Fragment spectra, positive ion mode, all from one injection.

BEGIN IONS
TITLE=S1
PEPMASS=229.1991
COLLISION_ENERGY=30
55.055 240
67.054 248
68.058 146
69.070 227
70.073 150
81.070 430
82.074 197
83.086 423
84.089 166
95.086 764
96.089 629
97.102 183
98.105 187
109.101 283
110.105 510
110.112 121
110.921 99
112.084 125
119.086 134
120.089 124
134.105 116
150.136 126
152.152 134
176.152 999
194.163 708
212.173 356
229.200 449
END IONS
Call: Composition C13H26NO2+; not identified further. The selected precursor is its M+1 isotope peak. Retention 22.3 min.

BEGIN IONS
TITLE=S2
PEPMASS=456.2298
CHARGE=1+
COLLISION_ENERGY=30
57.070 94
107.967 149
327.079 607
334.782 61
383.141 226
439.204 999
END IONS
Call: Tentative composition C26H35NO4P+. Estimated probability 0.54. Retention 22.4 min.
Annotated peaks: m/z 57.070 C4H9+; m/z 327.079 C18H16O4P+; m/z 383.141 C22H24O4P+ (loss of C4H11N); m/z 439.204 C26H32O4P+ (loss of NH3)

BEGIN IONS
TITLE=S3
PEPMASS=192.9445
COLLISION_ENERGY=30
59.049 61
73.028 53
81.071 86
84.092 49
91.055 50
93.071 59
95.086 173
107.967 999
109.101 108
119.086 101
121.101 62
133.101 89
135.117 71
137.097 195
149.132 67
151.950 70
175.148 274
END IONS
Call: No formula scored well. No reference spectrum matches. Retention 22.3 min.

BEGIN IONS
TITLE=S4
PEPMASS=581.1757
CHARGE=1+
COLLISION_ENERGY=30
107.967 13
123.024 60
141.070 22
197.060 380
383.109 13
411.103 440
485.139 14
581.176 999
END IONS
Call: Formula candidates: C36H28F3O2S+ 0.26. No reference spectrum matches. Retention 22.4 min.

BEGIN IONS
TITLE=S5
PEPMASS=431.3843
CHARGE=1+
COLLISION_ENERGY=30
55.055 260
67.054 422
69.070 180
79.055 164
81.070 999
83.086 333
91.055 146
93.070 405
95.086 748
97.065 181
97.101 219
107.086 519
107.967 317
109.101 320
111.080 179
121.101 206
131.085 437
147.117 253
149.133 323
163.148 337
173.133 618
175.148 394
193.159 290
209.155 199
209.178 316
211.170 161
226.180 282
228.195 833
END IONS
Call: Small ions: 173.133 C13H17+, 163.148 C12H19+, 149.133 C11H17+, 147.117 C11H15+, 131.085 C10H11+, 121.101 C9H13+, 111.080 C7H11O+, 109.101 C8H13+, 107.086 C8H11+, 97.101 C7H13+, 97.065 C6H9O+, 95.086 C7H11+, 93.070 C7H9+, 91.055 C7H7+, 83.086 C6H11+, 79.055 C6H7+, 69.070 C5H9+, 67.054 C5H7+, 55.055 C4H7+. No formula scored well. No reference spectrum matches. Retention 22.3 min.

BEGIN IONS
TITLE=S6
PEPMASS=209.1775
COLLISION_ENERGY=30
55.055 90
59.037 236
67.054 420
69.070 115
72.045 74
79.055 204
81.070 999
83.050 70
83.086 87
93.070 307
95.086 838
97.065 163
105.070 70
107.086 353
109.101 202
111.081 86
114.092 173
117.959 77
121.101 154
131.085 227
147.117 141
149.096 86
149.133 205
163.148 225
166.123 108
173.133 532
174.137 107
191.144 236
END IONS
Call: Small ions: 166.123 C10H16NO+, 163.148 C12H19+, 149.133 C11H17+. No formula scored well. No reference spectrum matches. The spectrum may be mixed. Retention 22.3 min.

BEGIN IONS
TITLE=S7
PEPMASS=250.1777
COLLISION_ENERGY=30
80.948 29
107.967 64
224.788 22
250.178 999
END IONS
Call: Composition C13H25NNaO2+; not identified further. This ion alone may not settle the call. Retention 22.3 min.

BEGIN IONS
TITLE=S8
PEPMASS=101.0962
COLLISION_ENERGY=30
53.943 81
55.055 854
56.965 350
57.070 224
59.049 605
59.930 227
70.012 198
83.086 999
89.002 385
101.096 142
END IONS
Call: C6H13O+; most likely C6H12O as [M+H]+. No structure assigned. Estimated probability 0.90. The spectrum may be mixed. Retention 22.3 min.
Chance of each structure for C6H12O [M+H]+: Methyl isobutyl ketone, CC(=O)CC(C)C, p=34%; 3-Hexen-1-ol, CCC=CCCO, p=3%; Ethyl isopropyl ketone, CCC(=O)C(C)C, p=3%; none of these, p=60%
Annotated peaks: m/z 55.055 C4H7+ (loss of C2H6O); m/z 57.070 C4H9+ (loss of C2H4O); m/z 59.049 C3H7O+ (loss of C3H6); m/z 83.086 C6H11+ (loss of H2O); m/z 101.096 C6H13O+ (precursor)

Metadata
Mass spectrometer: Thermo Q Exactive Orbitrap
Study design: Mouse intestinal contents were profiled by untargeted metabolomics to see how enterotoxigenic Bacteroides fragilis and its toxin BFT change the gut metabolome.
Sample: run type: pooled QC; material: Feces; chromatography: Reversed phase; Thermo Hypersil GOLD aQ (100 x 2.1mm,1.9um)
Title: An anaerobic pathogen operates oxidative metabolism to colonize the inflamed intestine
